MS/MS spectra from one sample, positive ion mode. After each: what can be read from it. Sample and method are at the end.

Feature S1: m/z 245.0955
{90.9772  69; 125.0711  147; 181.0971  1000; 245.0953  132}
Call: [M+H]+ of C10H16N2O3S; a weak lead is Cyclo(L-Pro-OMet), C[S+]([O-])CCC1NC(=O)C2CCCN2C1=O or something close to it. Class: Carboxylic acids and derivatives. Eluted at 1.2 min.
Candidates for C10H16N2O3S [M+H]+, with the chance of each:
Cyclo(L-Pro-OMet), C[S+]([O-])CCC1NC(=O)C2CCCN2C1=O (61%)
other (39%)
Annotated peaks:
125.0711 C6H9N2O+ (loss of C4H8O2S)
181.0971 C9H13N2O2+ (loss of CH4OS)
245.0953 C10H17N2O3S+ precursor

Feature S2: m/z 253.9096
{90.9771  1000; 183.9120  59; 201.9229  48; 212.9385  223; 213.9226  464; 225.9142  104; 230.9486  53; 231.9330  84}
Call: Likely inorganic or metal-containing ion. Eluted at 1.2 min.

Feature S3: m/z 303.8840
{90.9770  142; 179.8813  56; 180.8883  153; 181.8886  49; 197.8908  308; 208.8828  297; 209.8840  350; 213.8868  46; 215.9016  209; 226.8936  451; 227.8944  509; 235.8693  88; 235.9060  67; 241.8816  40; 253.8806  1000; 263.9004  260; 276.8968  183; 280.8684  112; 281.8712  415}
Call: Likely inorganic or metal-containing ion. Eluted at 1.2 min.

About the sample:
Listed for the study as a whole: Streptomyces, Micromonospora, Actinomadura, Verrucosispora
Mass spectrometer: Q Exactive
Material: bacterial culture crude extract
Strain: PTE-075
Time: 7 days
Extract: ethyl acetate
Method: Q Exactive, C18, positive mode
Medium: medium A1
Data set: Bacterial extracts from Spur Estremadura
